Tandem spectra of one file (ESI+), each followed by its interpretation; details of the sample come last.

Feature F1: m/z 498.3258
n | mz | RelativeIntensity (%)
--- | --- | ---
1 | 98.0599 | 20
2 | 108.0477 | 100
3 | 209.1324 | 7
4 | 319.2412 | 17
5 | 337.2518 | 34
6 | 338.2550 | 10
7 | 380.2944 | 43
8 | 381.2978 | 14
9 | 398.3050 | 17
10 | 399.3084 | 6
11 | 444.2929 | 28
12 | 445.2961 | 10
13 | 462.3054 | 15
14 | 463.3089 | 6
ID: [M+H]+ of C27H47NO5S; best candidate, uncertain: CC(CCC(=O)NCCS(C)=O)C1CCC2C3C(O)CC4CC(O)CCC4(C)C3CC(O)C12C. Class: Steroids and steroid derivatives. Estimated probability 0.56. Observed at 227 s.
Ranked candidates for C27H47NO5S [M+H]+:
- 0.56 CC(CCC(=O)NCCS(C)=O)C1CCC2C3C(O)CC4CC(O)CCC4(C)C3CC(O)C12C
- 0.44 something else
Peak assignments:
- 462.3054: C27H44NO3S+ (loss of 2 H2O)
- 444.2929: C27H42NO2S+ (loss of 3 H2O)
- 398.3050: C26H40NO2+
- 380.2944: C26H38NO+
- 337.2518: C24H33O+
- 319.2412: C24H31+
- 209.1324: C16H17+
- 108.0477: C3H10NOS+
- 98.0599: C5H8NO+

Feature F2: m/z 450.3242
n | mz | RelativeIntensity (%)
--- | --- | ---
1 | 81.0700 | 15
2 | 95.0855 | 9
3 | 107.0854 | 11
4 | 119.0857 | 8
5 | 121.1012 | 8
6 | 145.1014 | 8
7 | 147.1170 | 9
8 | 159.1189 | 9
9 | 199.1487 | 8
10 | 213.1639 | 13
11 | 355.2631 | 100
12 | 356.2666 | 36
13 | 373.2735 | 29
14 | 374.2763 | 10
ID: Best ion formula, uncertain: C26H44NO5+. Estimated probability 0.50. Observed at 227 s.
Peak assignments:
- 373.2735: C24H37O3+ (loss of C2H7NO2)
- 355.2631: C24H35O2+ (loss of C2H9NO3)
- 213.1639: C16H21+
- 199.1487: C15H19+
- 147.1170: C11H15+
- 145.1014: C11H13+
- 121.1012: C9H13+
- 119.0857: C9H11+
- 107.0854: C8H11+
- 95.0855: C7H11+
- 81.0700: C6H9+

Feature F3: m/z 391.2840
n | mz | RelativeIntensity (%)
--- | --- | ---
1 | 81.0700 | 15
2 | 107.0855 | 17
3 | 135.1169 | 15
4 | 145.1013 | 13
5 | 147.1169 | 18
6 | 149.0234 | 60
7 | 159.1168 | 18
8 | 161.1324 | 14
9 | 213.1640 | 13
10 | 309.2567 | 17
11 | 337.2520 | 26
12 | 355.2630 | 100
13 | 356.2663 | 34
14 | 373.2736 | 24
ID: [M+H]+ of C24H38O4; probably 12-Ketolithocholic acid, CC(CCC(=O)O)C1CCC2C3CCC4CC(O)CCC4(C)C3CC(=O)C12C or a near isomer. Class: Steroids and steroid derivatives. Estimated probability 0.74. Observed at 227 s.
Ranked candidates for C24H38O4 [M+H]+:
- 0.28 12-Ketolithocholic acid, CC(CCC(=O)O)C1CCC2C3CCC4CC(O)CCC4(C)C3CC(=O)C12C
- 0.12 3beta-Hydroxy-11-oxo-5beta-cholan-24-oic Acid, CC(CCC(=O)O)C1CCC2C3CCC4CC(O)CCC4(C)C3C(=O)CC12C
- 0.06 3alpha,7beta-Dihydroxy-5beta-chol-22-en-24-oic Acid, CC(C=CC(=O)O)C1CCC2C3C(O)CC4CC(O)CCC4(C)C3CCC12C
- 0.05 7beta-Hydroxy-12-oxo-5beta-cholan-24-oic Acid, CC(CCC(=O)O)C1CCC2C3C(O)CC4CCCCC4(C)C3CC(=O)C12C
- 0.49 something else
Peak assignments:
- 373.2736: C24H37O3+ (loss of H2O)
- 355.2630: C24H35O2+ (loss of 2 H2O)
- 337.2520: C24H33O+ (loss of 3 H2O)
- 309.2567: C23H33+ (loss of CH6O4)
- 213.1640: C16H21+
- 161.1324: C12H17+
- 159.1168: C12H15+
- 149.0234: C8H5O3+
- 147.1169: C11H15+
- 145.1013: C11H13+
- 135.1169: C10H15+
- 107.0855: C8H11+
- 81.0700: C6H9+

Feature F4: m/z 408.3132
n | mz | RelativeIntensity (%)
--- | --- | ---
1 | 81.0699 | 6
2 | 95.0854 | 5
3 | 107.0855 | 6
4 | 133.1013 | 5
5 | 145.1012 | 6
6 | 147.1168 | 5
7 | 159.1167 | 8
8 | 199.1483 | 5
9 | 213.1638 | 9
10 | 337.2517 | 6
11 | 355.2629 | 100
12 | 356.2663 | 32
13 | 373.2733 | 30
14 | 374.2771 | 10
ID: Tentatively 7alpha-hydroxy-3-oxo-5beta-cholan-24-oate, CC(CCC(=O)O)C1CCC2C3C(O)CC4CC(=O)CCC4(C)C3CCC12C or a related isomer (C24H38O4, [M+NH4]+). Class: Steroids and steroid derivatives. Estimated probability 0.68. Observed at 228 s.
Ranked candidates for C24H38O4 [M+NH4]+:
- 0.30 Apocholic acid, CC(CCC(=O)O)C1CCC2=C3CCC4CC(O)CCC4(C)C3CC(O)C21C
- 0.12 7alpha-hydroxy-3-oxo-5beta-cholan-24-oate, CC(CCC(=O)O)C1CCC2C3C(O)CC4CC(=O)CCC4(C)C3CCC12C
- 0.58 something else
Peak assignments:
- 373.2733: C24H37O3+ (loss of H2O + NH3)
- 355.2629: C24H35O2+ (loss of 2 H2O + NH3)
- 337.2517: C24H33O+ (loss of H9NO3)
- 213.1638: C16H21+
- 199.1483: C15H19+
- 159.1167: C12H15+
- 147.1168: C11H15+
- 145.1012: C11H13+
- 133.1013: C10H13+
- 107.0855: C8H11+
- 95.0854: C7H11+
- 81.0699: C6H9+

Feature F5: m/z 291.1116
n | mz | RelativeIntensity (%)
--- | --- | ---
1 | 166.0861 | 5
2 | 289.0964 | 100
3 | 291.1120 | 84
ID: Ranked ion formulas (unconfirmed): C18H15N2O2+ (100% of fragment height); C10H19N4O4S+ (100% of fragment height). Top candidate: [M+H]+ of C18H14N2O2. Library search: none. Observed at 231 s.

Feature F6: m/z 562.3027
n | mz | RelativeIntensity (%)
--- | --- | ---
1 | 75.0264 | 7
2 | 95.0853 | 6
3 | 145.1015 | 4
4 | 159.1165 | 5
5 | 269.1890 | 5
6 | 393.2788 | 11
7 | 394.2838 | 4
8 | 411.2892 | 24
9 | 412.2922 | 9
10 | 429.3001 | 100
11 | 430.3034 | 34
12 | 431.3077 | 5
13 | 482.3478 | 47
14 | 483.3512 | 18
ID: Best ion formula, uncertain: C27H48NO9S+. Observed at 231 s.

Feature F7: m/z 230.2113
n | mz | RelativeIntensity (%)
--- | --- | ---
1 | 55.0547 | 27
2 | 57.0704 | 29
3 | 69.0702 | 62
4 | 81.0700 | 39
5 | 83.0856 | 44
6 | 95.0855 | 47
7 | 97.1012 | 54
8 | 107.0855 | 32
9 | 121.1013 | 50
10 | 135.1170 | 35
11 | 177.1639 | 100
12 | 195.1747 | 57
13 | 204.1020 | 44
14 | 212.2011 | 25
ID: C13H28NO2+; most likely C13H27NO2 as [M+H]+. No structure assigned. Class: Fatty Acyls. Estimated probability 0.81. Observed at 234 s.
Ranked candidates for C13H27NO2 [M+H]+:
- 0.07 NC(=O)CCCCCCCCCCCCO (in silico)
- 0.05 13-amino-tridecanoic acid, NCCCCCCCCCCCCC(=O)O
- 0.05 12-aminotridecanoic acid, CC(N)CCCCCCCCCCC(=O)O
- 0.83 something else
Peak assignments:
- 212.2011: C13H26NO+ (loss of H2O)
- 195.1747: C13H23O+ (loss of H2O + NH3)
- 177.1639: C13H21+ (loss of 2 H2O + NH3)
- 135.1170: C10H15+ (loss of C3H13NO2)
- 121.1013: C9H13+
- 107.0855: C8H11+
- 97.1012: C7H13+
- 95.0855: C7H11+
- 83.0856: C6H11+
- 81.0700: C6H9+
- 69.0702: C5H9+
- 57.0704: C4H9+
- 55.0547: C4H7+

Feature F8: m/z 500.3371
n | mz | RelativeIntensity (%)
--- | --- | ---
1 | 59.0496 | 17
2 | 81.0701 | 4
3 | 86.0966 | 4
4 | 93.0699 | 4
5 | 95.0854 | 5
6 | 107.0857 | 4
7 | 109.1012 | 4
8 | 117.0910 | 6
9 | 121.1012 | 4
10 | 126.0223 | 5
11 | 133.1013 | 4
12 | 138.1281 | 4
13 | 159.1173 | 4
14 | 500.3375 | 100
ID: By mass alone: 159.1173 C12H15+, 138.1281 C9H16N+, 133.1013 C10H13+, 121.1012 C9H13+, 109.1012 C8H13+, 107.0857 C8H11+, 95.0854 C7H11+, 93.0699 C7H9+, 86.0966 C5H12N+, 81.0701 C6H9+, 59.0496 C3H7O+. No formula scored well. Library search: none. Observed at 234 s.

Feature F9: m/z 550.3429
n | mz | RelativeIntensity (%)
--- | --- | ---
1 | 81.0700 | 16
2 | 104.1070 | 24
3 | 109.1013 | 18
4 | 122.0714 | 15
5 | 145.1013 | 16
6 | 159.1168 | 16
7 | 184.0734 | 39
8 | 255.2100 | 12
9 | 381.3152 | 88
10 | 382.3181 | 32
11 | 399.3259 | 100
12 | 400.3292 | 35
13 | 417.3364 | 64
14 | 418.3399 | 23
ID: By mass alone: 159.1168 C12H15+, 145.1013 C11H13+, 109.1013 C8H13+, 104.1070 C5H14NO+, 81.0700 C6H9+. No formula scored well. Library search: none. Observed at 235 s.

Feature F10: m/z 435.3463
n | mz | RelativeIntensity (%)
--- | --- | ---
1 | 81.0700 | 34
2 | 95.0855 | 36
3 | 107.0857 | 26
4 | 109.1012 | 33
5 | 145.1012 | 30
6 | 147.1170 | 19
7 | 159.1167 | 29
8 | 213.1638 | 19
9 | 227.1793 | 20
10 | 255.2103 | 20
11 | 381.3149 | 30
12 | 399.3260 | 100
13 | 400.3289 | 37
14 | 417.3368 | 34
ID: [M+H-H2O]+ of C27H48O5; probably Latimerol, CC(CCCC(CO)CO)C1CCC2C3C(O)CC4CC(O)CCC4(C)C3CC(O)C12C or a near isomer. Estimated probability 0.83. Observed at 235 s.
Peak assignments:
- 417.3368: C27H45O3+ (loss of H2O)
- 399.3260: C27H43O2+ (loss of 2 H2O)
- 381.3149: C27H41O+ (loss of 3 H2O)
- 227.1793: C17H23+
- 213.1638: C16H21+
- 159.1167: C12H15+
- 147.1170: C11H15+
- 145.1012: C11H13+
- 109.1012: C8H13+
- 107.0857: C8H11+
- 95.0855: C7H11+
- 81.0700: C6H9+

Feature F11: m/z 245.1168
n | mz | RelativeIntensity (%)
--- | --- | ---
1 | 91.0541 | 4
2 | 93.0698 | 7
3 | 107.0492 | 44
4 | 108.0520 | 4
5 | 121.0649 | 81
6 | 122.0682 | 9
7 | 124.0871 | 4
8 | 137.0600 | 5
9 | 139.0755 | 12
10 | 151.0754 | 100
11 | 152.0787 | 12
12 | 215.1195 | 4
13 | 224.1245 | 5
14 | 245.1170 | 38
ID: [M+H]+ of C15H16O3; probably Batatasin IV, COc1cc(O)cc(CCc2ccccc2O)c1 or a near isomer. Class: Stilbenes. Estimated probability 0.85. Observed at 238 s.
Ranked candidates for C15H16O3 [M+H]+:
- 0.42 Batatasin IV, COc1cc(O)cc(CCc2ccccc2O)c1
- 0.23 COc1cc(O)cc(CCc2ccc(O)cc2)c1
- 0.09 batatasin III, COc1cc(O)cc(CCc2cccc(O)c2)c1
- 0.26 something else
Peak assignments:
- 245.1170: precursor
- 151.0754: C9H11O2+ (loss of C6H6O)
- 139.0755: C8H11O2+
- 137.0600: C8H9O2+
- 121.0649: C8H9O+
- 107.0492: C7H7O+
- 93.0698: C7H9+

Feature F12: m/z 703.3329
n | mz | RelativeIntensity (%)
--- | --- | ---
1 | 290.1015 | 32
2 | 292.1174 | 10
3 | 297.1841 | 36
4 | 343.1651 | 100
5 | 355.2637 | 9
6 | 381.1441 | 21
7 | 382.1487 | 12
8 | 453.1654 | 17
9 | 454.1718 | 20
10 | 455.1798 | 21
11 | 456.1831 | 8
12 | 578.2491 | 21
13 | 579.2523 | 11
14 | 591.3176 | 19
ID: C38H47N4O9+; most likely C38H46N4O9 as [M+H]+. No structure assigned. Estimated probability 0.76. Observed at 240 s.
Peak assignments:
- 591.3176: C33H43N4O6+
- 579.2523: C35H35N2O6+
- 578.2491: C31H36N3O8+
- 453.1654: C24H25N2O7+
- 382.1487: C18H24NO8+
- 381.1441: C21H21N2O5+
- 355.2637: C24H35O2+
- 343.1651: C19H23N2O4+
- 297.1841: C20H25O2+
- 292.1174: C15H18NO5+
- 290.1015: C15H16NO5+

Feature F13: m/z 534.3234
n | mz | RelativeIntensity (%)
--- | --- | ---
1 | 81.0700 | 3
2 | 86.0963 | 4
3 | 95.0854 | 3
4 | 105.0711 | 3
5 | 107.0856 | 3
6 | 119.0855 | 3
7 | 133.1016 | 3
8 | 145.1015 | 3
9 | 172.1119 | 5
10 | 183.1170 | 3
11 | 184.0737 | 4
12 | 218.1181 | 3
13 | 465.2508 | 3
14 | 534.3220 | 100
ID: By mass alone: 172.1119 C12H14N+, 145.1015 C11H13+, 133.1016 C10H13+, 119.0855 C9H11+, 107.0856 C8H11+, 95.0854 C7H11+, 86.0963 C5H12N+, 81.0700 C6H9+. No formula scored well. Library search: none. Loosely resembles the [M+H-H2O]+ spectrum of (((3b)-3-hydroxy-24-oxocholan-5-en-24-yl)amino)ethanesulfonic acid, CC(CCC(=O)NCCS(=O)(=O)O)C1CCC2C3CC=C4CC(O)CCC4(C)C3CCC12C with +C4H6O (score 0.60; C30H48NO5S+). Observed at 240 s.

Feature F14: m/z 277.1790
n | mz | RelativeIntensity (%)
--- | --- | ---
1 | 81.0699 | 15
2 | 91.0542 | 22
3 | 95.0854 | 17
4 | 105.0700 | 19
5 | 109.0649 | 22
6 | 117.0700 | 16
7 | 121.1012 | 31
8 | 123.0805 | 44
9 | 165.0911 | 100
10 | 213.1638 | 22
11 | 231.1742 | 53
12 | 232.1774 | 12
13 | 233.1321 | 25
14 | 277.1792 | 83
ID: [M+H]+ of C17H24O3; best candidate, uncertain: 13-Keto-8(14)-Podocarpen-18-oic acid, CC1(C(=O)O)CCCC2(C)C3CCC(=O)C=C3CCC12. Estimated probability 0.61. Observed at 244 s.
Ranked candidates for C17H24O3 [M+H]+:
- 0.61 13-Keto-8(14)-Podocarpen-18-oic acid, CC1(C(=O)O)CCCC2(C)C3CCC(=O)C=C3CCC12
- 0.39 something else
Peak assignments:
- 277.1792: precursor
- 231.1742: C16H23O+ (loss of CH2O2)
- 213.1638: C16H21+ (loss of CH2O2 + H2O)
- 165.0911: C10H13O2+
- 123.0805: C8H11O+
- 121.1012: C9H13+
- 117.0700: C9H9+
- 109.0649: C7H9O+
- 105.0700: C8H9+
- 95.0854: C7H11+
- 91.0542: C7H7+
- 81.0699: C6H9+

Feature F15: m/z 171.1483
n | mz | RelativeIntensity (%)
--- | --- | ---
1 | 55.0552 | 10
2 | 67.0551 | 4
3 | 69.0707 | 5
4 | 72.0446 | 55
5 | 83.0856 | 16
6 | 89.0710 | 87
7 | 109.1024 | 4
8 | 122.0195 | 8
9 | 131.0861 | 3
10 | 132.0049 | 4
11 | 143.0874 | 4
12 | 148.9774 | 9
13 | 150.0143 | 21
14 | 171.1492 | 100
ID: [M+H]+ of C9H18N2O; best candidate, uncertain: 3-Cyclohexyl-1,1-dimethylurea, CN(C)C(=O)NC1CCCCC1. Estimated probability 0.62. Observed at 245 s.
Ranked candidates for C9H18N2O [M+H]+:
- 0.62 3-Cyclohexyl-1,1-dimethylurea, CN(C)C(=O)NC1CCCCC1
- 0.38 something else
Peak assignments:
- 171.1492: precursor
- 89.0710: C3H9N2O+ (loss of C6H10)
- 83.0856: C6H11+ (loss of C3H8N2O)
- 72.0446: C3H6NO+ (loss of C6H13N)
- 69.0707: C5H9+
- 67.0551: C5H7+
- 55.0552: C4H7+

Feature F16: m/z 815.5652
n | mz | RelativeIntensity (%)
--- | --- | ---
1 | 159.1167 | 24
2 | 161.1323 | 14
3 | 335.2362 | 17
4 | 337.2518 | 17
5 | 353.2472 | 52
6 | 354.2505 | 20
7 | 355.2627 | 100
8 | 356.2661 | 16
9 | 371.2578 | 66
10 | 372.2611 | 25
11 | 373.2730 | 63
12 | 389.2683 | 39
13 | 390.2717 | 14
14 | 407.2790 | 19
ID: By mass alone: 161.1323 C12H17+, 159.1167 C12H15+. No formula scored well. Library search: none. Observed at 245 s.

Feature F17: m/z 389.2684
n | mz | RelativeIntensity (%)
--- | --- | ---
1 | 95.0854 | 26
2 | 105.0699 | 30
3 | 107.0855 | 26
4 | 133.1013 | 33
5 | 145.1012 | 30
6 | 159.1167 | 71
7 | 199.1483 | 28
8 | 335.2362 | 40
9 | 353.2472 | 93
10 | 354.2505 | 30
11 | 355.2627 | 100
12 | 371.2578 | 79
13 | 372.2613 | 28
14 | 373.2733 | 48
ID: Ion formula C24H37O4+; adduct and structure open. Estimated probability 1.00. Observed at 245 s.
Peak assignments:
- 371.2578: C24H35O3+ (loss of H2O)
- 353.2472: C24H33O2+ (loss of 2 H2O)
- 335.2362: C24H31O+ (loss of 3 H2O)
- 199.1483: C15H19+
- 159.1167: C12H15+
- 145.1012: C11H13+
- 133.1013: C10H13+
- 107.0855: C8H11+
- 105.0699: C8H9+
- 95.0854: C7H11+

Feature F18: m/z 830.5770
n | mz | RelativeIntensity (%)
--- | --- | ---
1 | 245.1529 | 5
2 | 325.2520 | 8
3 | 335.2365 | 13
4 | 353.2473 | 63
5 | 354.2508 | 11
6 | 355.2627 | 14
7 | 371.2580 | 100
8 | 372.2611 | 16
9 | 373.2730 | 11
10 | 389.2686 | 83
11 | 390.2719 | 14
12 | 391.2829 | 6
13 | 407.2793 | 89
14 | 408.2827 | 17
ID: [2M+NH4]+ of C24H38O5; probably 3-Dehydrocholic acid, CC(CCC(=O)O)C1CCC2C3C(O)CC4CC(=O)CCC4(C)C3CC(O)C12C or a near isomer. Class: Steroids and steroid derivatives. This ion alone may not settle the call. Estimated probability 0.77. Observed at 247 s.
Peak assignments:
- 407.2793: C24H39O5+
- 391.2829: C24H39O4+
- 389.2686: C24H37O4+
- 373.2730: C24H37O3+
- 371.2580: C24H35O3+
- 355.2627: C24H35O2+
- 353.2473: C24H33O2+
- 335.2365: C24H31O+
- 325.2520: C23H33O+
- 245.1529: C16H21O2+

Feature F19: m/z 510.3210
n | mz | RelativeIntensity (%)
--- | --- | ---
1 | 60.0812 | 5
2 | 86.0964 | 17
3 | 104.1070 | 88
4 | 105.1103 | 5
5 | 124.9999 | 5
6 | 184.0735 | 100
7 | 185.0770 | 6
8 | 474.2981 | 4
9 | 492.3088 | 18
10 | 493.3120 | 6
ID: Tentatively the lipid LPC 16:1;O (C24H48NO8P, [M+H]+). Estimated probability 0.95. Observed at 248 s.
Peak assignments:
- 492.3088: C24H47NO7P+ (loss of H2O)
- 184.0735: C5H15NO4P+
- 124.9999: C2H6O4P+
- 104.1070: C5H14NO+
- 86.0964: C5H12N+
- 60.0812: C3H10N+

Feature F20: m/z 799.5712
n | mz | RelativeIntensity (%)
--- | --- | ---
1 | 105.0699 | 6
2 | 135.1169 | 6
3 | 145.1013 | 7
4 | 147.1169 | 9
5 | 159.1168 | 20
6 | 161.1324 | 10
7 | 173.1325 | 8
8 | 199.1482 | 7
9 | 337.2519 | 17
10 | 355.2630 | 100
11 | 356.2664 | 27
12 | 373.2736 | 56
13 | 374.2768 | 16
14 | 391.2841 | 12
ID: By mass alone: 173.1325 C13H17+, 161.1324 C12H17+, 159.1168 C12H15+, 147.1169 C11H15+, 145.1013 C11H13+, 135.1169 C10H15+, 105.0699 C8H9+. No formula scored well. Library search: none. Observed at 249 s.

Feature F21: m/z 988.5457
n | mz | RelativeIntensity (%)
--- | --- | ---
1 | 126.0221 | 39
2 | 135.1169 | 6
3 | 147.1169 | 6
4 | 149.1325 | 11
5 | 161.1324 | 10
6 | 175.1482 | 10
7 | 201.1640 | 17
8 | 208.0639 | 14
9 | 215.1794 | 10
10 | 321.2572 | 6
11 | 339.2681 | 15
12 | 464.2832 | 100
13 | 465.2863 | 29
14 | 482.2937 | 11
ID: By mass alone: 161.1324 C12H17+, 149.1325 C11H17+, 147.1169 C11H15+, 135.1169 C10H15+. No formula scored well. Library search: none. Observed at 250 s.

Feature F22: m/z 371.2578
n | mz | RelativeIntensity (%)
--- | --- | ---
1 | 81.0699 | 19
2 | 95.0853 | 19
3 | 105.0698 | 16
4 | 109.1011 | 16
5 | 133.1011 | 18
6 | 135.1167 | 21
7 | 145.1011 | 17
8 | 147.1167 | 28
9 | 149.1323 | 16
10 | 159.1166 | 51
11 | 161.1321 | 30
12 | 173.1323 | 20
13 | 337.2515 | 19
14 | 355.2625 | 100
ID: Ion formula C24H35O3+; adduct and structure open. Class: Steroids and steroid derivatives. May be an in-source fragment. Estimated probability 0.96. Observed at 250 s.
Peak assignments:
- 173.1323: C13H17+
- 161.1321: C12H17+
- 159.1166: C12H15+
- 149.1323: C11H17+
- 147.1167: C11H15+
- 145.1011: C11H13+
- 135.1167: C10H15+
- 133.1011: C10H13+
- 109.1011: C8H13+
- 105.0698: C8H9+
- 95.0853: C7H11+
- 81.0699: C6H9+

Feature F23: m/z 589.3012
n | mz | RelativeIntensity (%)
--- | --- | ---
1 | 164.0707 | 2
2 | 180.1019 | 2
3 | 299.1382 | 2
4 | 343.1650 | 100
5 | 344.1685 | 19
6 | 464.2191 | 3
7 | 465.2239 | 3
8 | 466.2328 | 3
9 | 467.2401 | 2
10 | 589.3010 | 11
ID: [M+H]+ of C33H40N4O6; best candidate, uncertain: C=CC1=C(C)C(CC2=NC(=Cc3[nH]c(CC4NC(=O)C(C)=C4CC)c(C)c3CCC(=O)O)C(CCC(=O)O)=C2C)NC1=O. Estimated probability 0.54. Observed at 252 s.
Ranked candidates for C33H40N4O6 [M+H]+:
- 0.54 C=CC1=C(C)C(CC2=NC(=Cc3[nH]c(CC4NC(=O)C(C)=C4CC)c(C)c3CCC(=O)O)C(CCC(=O)O)=C2C)NC1=O
- 0.46 something else
Peak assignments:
- 589.3010: precursor
- 343.1650: C19H23N2O4+

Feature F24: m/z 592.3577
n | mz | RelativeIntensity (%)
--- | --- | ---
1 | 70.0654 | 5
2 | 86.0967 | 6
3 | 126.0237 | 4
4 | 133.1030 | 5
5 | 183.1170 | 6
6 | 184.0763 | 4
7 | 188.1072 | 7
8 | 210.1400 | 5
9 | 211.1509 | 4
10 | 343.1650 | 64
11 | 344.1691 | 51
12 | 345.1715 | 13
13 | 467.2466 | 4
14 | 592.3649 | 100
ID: By mass alone: 86.0967 C5H12N+, 70.0654 C4H8N+. No formula scored well. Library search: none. Observed at 253 s.

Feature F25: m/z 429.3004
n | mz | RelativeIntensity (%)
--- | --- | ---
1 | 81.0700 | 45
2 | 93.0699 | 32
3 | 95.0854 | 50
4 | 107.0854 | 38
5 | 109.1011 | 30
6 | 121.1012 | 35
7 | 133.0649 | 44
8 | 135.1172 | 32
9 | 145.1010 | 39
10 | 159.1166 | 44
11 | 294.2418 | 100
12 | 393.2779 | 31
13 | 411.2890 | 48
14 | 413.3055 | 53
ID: Ion formula C27H41O4+; adduct and structure open. Estimated probability 1.00. Observed at 253 s.
Peak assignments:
- 411.2890: C27H39O3+ (loss of H2O)
- 393.2779: C27H37O2+ (loss of 2 H2O)
- 159.1166: C12H15+
- 145.1010: C11H13+
- 135.1172: C10H15+
- 133.0649: C9H9O+
- 121.1012: C9H13+
- 109.1011: C8H13+
- 107.0854: C8H11+
- 95.0854: C7H11+
- 93.0699: C7H9+
- 81.0700: C6H9+

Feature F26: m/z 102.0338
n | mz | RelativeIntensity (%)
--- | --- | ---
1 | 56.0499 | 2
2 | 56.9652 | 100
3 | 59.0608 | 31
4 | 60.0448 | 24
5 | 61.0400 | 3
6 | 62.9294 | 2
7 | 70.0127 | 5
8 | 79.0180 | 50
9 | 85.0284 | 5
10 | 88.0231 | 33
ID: No formula scored well. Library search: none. Observed at 255 s.

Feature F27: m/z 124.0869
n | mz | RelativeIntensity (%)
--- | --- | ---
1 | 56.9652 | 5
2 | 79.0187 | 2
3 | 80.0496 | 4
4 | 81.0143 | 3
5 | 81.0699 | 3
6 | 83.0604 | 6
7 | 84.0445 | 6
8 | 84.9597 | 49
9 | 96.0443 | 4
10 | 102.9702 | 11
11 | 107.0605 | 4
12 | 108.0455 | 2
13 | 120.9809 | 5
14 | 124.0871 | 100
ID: Best ion formula, uncertain: C6H10N3+. The call may need more than this one scan. Observed at 255 s.

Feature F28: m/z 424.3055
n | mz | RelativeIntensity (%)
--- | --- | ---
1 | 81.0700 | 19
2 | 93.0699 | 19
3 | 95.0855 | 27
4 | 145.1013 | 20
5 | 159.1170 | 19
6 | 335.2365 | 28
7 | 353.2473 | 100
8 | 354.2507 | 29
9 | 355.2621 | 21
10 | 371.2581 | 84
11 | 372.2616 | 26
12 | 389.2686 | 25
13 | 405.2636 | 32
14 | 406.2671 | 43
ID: [M+NH4]+ of C24H38O5; probably CC(CCC(=O)O)C1CCC2C3C(=O)C(O)C4CC(O)CCC4(C)C3CCC12C or a near isomer. Class: Steroids and steroid derivatives. Estimated probability 0.71. Observed at 256 s.
Ranked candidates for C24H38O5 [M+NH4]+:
- 0.14 CC(CCC(=O)O)C1CCC2C3C(=O)C(O)C4CC(O)CCC4(C)C3CCC12C
- 0.86 something else
Peak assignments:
- 389.2686: C24H37O4+ (loss of H2O + NH3)
- 371.2581: C24H35O3+ (loss of 2 H2O + NH3)
- 353.2473: C24H33O2+ (loss of H9NO3)
- 335.2365: C24H31O+ (loss of H11NO4)
- 159.1170: C12H15+
- 145.1013: C11H13+
- 95.0855: C7H11+
- 93.0699: C7H9+
- 81.0700: C6H9+

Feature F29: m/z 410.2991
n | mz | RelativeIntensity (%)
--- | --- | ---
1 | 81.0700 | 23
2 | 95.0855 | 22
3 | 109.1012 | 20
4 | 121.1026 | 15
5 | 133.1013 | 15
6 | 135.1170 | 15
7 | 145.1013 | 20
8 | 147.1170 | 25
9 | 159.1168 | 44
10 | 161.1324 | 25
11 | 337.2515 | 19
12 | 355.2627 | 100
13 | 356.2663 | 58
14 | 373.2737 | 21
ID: [M+H]+ of C24H40O5; probably Muricholic acid, CC(CCC(=O)O)C1CCC2C3C(O)C(O)C4CC(O)CCC4(C)C3CCC12C or a near isomer. Class: Steroids and steroid derivatives. The selected precursor is its M+1 isotope peak. Estimated probability 0.86. Observed at 257 s.

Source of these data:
Organism or sample type: Mus musculus
MS platform: Q-Exactive
Preparation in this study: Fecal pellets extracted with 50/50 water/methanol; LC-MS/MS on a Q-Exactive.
Sample: latitude and longitude as deposited: 32.84 N, 117.26 W; material: feces; treatment: room air control; extract: 50/50 water/methanol; cage: 12; setting: On counter; time: collection 9; genotype: LDLR knockout; medium: high-fat diet; dose: 4 weeks
Study: Mouse Fecal Metabolites
Accession: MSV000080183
